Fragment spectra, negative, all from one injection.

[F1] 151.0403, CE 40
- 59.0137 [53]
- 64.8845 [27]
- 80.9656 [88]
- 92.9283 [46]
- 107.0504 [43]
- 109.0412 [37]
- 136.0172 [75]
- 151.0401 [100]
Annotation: The ion is C8H7O3-. This scan alone may not settle the call. Elutes at 331 s.

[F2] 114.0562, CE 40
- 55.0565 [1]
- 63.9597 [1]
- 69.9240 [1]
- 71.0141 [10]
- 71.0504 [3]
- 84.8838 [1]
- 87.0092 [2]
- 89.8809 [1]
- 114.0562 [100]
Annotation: Ion C5H8NO2-, likely [M-H]- of C5H9NO2; structure open. This scan alone may not settle the call. Elutes at 341 s.
Peak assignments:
  114.0562 C5H8NO2- precursor
  71.0504 C4H7O- loss of HNCO
  71.0141 C3H3O2- loss of C2H5N

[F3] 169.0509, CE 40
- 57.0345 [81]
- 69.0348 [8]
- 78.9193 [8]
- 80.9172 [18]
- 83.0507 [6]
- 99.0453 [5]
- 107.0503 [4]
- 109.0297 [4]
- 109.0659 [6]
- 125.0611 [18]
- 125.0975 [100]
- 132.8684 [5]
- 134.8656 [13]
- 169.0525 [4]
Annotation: Best ion formula, uncertain: C8H9O4-. The spectrum may be mixed. Elutes at 343 s.

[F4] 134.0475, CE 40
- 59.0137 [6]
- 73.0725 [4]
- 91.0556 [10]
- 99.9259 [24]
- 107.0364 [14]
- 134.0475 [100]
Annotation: Best ion formula, uncertain: C5H4N5-. Elutes at 333 s.

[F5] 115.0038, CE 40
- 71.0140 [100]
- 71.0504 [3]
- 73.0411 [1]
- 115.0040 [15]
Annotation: Ion C4H3O4-, likely [M-H]- of C4H4O4; structure open. Elutes at 326 s.
Peak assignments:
  115.0040 C4H3O4- precursor
  71.0140 C3H3O2- loss of CO2
Possible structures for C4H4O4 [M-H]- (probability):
  Fumaric acid, O=C(O)C=CC(=O)O (0.20)
  3-hydroxy-4-oxobut-2-enoic acid, O=CC(O)=CC(=O)O (0.05)
  none of these (0.75)

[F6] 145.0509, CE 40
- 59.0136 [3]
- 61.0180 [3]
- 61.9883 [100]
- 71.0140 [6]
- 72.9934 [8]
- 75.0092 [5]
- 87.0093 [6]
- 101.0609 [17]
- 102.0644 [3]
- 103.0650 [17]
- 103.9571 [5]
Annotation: The ion is C6H9O4-. Some main peaks are unassigned, so the spectrum may be mixed. Elutes at 340 s.

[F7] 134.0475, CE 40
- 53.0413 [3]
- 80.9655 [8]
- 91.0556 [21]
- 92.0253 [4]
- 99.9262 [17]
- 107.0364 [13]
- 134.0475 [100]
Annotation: Best ion formula, uncertain: C5H4N5-. Elutes at 321 s.

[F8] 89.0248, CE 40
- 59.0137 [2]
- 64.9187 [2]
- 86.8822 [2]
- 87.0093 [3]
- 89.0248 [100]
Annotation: Ion C3H5O3-, likely [M-H]- of C3H6O3; structure open. Elutes at 322 s.

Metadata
Sample origin: Mus musculus
Mass spectrometer: Thermo Q Exactive Plus Orbitrap
Material: bone marrow-derived macrophages
Dose: 20 ng/mL
Treatment: IL-4
Genotype: wild type
Time: 16 hours
Sample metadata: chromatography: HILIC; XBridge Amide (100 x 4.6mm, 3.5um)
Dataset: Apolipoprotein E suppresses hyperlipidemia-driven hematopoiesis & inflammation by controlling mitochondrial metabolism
